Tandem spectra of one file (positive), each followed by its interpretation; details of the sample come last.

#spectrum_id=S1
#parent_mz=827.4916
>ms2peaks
827.4917 999 C45H72NaO12+ precursor
519.2933 111 C27H44NaO8+
67.0551 61 C5H7+
81.0707 52 C6H9+
61.0293 49 C2H5O2+
97.0291 49 C5H5O2+
85.0291 44 C4H5O2+
69.0344 42 C4H5O+
93.0704 40 C7H9+
79.0549 39 C6H7+
73.0292 36 C3H5O2+
95.0862 35 C7H11+
91.0397 29 C3H7O3+
91.0548 28 C7H7+
549.2673 28 C27H42NaO10+
243.0850 27 C9H16NaO6+
69.0707 22 C5H9+
107.0860 21 C8H11+
81.0342 20 C5H5O+
101.0239 19 C4H5O3+
331.1872 19
127.0394 16 C6H7O3+
//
Ion C45H72NaO12+, likely [M+Na]+ of C45H72O12; structure open. Collision energy 27.5.

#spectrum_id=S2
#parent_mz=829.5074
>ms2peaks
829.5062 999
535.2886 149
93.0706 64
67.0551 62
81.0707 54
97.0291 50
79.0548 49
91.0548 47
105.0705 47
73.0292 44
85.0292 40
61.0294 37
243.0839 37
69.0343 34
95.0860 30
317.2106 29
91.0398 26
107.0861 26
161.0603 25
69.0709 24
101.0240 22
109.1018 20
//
Low-mass fragments fit 109.1018 C8H13+, 107.0861 C8H11+, 105.0705 C8H9+, 95.0860 C7H11+, 91.0548 C7H7+, 79.0548 C6H7+. No confident formula. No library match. Collision energy 27.5.

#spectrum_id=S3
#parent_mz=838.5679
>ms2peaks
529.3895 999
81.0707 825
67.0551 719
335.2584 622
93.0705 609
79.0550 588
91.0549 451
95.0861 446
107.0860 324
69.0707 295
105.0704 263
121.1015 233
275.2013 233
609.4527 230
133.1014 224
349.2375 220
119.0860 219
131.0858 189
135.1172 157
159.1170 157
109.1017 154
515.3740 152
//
Low-mass fragments fit 159.1170 C12H15+, 135.1172 C10H15+, 133.1014 C10H13+, 131.0858 C10H11+, 121.1015 C9H13+, 119.0860 C9H11+, 109.1017 C8H13+, 107.0860 C8H11+, 105.0704 C8H9+, 95.0861 C7H11+. No confident formula. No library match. Collision energy 27.5.

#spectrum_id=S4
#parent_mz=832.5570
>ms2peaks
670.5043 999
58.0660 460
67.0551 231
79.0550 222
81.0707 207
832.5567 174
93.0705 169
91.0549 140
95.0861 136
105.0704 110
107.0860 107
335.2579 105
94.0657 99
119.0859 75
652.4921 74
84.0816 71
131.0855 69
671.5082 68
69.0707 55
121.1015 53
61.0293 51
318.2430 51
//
Neutral losses: C6H10O5 to 670.5043. Low-mass fragments fit 131.0855 C10H11+, 121.1015 C9H13+, 119.0859 C9H11+, 107.0860 C8H11+, 105.0704 C8H9+, 95.0861 C7H11+, 94.0657 C6H8N+, 93.0705 C7H9+. No confident formula. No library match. Collision energy 27.5.

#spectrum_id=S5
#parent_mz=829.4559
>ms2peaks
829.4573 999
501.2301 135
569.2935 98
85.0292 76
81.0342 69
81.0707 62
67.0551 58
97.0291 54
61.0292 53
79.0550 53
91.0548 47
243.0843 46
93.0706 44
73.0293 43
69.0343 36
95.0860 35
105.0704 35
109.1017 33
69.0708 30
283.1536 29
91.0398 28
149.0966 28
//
Low-mass fragments fit 149.0966 C10H13O+, 109.1017 C8H13+, 105.0704 C8H9+, 95.0860 C7H11+, 91.0548 C7H7+. No confident formula. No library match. Collision energy 27.5.

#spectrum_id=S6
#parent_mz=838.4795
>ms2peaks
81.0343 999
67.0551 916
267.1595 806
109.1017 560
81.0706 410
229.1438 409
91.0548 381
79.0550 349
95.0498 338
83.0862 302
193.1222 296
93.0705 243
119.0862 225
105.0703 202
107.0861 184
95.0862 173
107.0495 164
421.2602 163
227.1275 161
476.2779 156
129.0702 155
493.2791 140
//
Low-mass fragments fit 129.0702 C10H9+, 119.0862 C9H11+, 109.1017 C8H13+, 107.0861 C8H11+, 107.0495 C7H7O+, 105.0703 C8H9+, 91.0548 C7H7+. No confident formula. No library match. Collision energy 27.5.

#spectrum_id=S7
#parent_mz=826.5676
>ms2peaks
81.0706 999 C6H9+
67.0551 933 C5H7+
93.0705 699 C7H9+
337.2735 687 C21H37O3+
95.0861 639 C7H11+
79.0550 547 C6H7+
611.4672 505
91.0549 493 C7H7+
105.0704 435 C8H9+
529.3893 406 C33H53O5+
107.0861 403 C8H11+
335.2583 371 C21H35O3+
275.2009 313 C18H27O2+
69.0707 307 C5H9+
109.1017 294 C8H13+
119.0860 289 C9H11+
184.0735 275 C9H12O4+•
121.1016 256 C9H13+
349.2369 255 C21H33O4+
131.0858 240 C10H11+
133.1016 223 C10H13+
269.1753 209 C15H25O4+
//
Ion formula probably C45H80NO12+. This spectrum alone may not be enough to confirm it. Collision energy 27.5.
Ranked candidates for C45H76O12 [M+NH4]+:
COC1CC(CC2CCC(C)C(C(C)C(=O)O)O2)OC2(OC(C)(C3CCC(C)(C4OC(C5OC(COC(=O)C(C)C)(OC)C(C)CC5C)CC4C)O3)CC2C)C1C (0.10)
other (0.90)

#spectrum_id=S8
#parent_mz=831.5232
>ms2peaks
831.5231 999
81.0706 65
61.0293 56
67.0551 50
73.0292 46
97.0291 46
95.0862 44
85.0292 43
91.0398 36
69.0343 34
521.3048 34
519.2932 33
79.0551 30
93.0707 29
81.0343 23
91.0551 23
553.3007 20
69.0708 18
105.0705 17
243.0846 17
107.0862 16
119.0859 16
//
Low-mass fragments fit 119.0859 C9H11+, 105.0705 C8H9+, 95.0862 C7H11+. No confident formula. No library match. Collision energy 27.5.

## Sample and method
Species named by the depositors: Rhynchosia volubilis
Acquired on: Q Exactive
Data set: Reference metabolome of Rhynchosia volubilis, several tissues, redundant spectra removed
